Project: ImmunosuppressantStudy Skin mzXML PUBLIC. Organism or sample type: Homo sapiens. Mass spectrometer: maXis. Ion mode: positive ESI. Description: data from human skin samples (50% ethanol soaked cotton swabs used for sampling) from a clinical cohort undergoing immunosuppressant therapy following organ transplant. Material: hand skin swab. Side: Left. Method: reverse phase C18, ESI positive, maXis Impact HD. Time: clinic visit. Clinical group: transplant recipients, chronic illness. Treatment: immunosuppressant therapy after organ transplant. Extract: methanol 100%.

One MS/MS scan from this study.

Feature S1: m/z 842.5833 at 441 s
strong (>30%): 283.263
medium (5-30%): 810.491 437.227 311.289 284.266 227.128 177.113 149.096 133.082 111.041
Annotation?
No confident match or formula.
